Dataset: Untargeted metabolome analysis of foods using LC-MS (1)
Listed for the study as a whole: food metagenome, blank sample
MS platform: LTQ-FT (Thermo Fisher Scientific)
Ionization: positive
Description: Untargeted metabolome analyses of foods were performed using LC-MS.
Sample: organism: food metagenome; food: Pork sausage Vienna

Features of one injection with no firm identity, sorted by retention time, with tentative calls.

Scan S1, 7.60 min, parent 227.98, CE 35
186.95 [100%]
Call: Reads as inorganic or metal-containing ion. (p = 0.65)

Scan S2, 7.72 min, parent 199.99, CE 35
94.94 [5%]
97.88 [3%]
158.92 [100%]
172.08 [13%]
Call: Reads as inorganic or metal-containing ion. (p = 0.65)

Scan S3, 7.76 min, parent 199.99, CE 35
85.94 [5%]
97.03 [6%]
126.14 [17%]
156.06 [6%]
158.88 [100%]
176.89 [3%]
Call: Reads as inorganic or metal-containing ion. (p = 0.65)

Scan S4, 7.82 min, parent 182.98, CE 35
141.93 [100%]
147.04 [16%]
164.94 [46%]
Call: Reads as inorganic or metal-containing ion. (p = 0.65)

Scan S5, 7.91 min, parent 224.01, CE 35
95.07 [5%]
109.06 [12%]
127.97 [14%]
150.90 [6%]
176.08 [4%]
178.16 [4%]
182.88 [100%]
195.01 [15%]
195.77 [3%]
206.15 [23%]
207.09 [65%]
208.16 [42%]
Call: Reads as inorganic or metal-containing ion. A better scan would help confirm this. (p = 0.78)

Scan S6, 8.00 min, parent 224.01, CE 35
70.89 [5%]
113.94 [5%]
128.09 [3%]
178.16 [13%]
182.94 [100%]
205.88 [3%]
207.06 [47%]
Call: Reads as inorganic or metal-containing ion. A better scan would help confirm this. (p = 0.78)

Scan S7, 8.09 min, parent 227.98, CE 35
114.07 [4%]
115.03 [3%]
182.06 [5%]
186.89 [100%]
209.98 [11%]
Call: Reads as inorganic or metal-containing ion. (p = 0.65)

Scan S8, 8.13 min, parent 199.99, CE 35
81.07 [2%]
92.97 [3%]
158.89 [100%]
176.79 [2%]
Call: Reads as inorganic or metal-containing ion. (p = 0.65)

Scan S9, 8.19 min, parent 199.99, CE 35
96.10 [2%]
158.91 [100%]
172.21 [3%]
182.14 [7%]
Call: Reads as inorganic or metal-containing ion. (p = 0.65)

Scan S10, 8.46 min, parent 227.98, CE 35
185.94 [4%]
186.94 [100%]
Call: Reads as inorganic or metal-containing ion. (p = 0.65)

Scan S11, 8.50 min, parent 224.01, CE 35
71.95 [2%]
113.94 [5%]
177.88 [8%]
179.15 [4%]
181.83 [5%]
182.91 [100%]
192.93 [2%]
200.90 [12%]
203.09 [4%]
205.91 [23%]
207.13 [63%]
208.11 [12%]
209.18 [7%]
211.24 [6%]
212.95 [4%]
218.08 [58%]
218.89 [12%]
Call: Reads as inorganic or metal-containing ion. A better scan would help confirm this. (p = 0.78)

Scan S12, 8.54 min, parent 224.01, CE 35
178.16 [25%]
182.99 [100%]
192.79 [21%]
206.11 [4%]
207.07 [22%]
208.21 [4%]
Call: Reads as inorganic or metal-containing ion. A better scan would help confirm this. (p = 0.78)

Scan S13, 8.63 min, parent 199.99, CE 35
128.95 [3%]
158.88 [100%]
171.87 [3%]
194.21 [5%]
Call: Reads as inorganic or metal-containing ion. (p = 0.65)

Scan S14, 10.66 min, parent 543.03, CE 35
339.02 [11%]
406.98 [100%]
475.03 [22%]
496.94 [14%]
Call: Reads as inorganic or metal-containing ion. (p = 0.65)

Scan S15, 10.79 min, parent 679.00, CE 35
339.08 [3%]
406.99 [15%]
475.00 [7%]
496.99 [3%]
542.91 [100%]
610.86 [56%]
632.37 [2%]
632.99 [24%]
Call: Reads as inorganic or metal-containing ion. (p = 0.65)

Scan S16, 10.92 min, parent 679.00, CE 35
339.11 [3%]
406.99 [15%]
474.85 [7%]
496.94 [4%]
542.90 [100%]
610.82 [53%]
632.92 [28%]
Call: Reads as inorganic or metal-containing ion. (p = 0.65)
